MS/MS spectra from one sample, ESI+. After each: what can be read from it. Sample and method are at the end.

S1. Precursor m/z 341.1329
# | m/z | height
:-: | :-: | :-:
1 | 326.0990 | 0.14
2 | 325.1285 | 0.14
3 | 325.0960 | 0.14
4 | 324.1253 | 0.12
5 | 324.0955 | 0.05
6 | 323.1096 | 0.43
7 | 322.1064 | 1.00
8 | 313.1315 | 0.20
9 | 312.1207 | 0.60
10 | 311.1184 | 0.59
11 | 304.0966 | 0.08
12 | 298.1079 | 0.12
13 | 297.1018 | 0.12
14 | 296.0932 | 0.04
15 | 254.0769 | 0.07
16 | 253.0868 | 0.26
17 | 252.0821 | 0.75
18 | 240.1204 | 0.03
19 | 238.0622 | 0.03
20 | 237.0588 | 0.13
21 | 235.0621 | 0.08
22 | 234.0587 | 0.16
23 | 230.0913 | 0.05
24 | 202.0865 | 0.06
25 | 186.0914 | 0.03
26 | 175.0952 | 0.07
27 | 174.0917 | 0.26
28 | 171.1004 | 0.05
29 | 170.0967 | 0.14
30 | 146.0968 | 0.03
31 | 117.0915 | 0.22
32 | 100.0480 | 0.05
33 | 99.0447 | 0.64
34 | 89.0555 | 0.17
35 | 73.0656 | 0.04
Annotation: Fragments with one fitting formula: 117.0915 C6H13O2+, 99.0447 C5H7O2+. Formula: undetermined. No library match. Retention time: 751 s.

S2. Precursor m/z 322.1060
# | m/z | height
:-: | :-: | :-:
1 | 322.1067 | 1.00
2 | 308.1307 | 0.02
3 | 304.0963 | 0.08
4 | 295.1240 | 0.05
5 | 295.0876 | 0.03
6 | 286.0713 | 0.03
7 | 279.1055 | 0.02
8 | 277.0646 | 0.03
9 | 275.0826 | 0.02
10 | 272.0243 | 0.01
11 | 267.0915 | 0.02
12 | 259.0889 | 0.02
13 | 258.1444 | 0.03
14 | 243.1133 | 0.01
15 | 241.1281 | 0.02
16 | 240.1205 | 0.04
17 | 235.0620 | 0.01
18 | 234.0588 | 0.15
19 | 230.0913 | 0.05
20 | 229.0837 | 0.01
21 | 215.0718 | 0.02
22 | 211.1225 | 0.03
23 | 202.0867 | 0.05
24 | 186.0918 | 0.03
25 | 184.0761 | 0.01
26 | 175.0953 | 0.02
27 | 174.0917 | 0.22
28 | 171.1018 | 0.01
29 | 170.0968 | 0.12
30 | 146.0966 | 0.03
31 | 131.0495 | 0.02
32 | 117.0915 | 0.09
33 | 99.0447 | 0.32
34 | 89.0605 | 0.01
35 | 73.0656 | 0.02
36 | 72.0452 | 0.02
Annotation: Losses from the precursor: H2O to 304.0963. Fragments with one fitting formula: 146.0966 C10H12N+, 117.0915 C6H13O2+, 99.0447 C5H7O2+, 73.0656 C4H9O+. Formula: undetermined. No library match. Retention time: 751 s.

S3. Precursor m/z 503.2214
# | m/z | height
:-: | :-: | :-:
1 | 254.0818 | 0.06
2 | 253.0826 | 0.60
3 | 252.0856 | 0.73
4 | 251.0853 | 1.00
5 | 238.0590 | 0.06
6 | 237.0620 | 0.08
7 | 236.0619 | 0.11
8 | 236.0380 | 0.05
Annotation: Formula candidates: C26H35N2O6S+ (89% of fragment height); C20H36N2NaO11+ (87% of fragment height). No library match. Retention time: 751 s.

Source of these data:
Source given for the study: environmental samples
Method: amino acid targeted analysis
Material: fracking fluid
Data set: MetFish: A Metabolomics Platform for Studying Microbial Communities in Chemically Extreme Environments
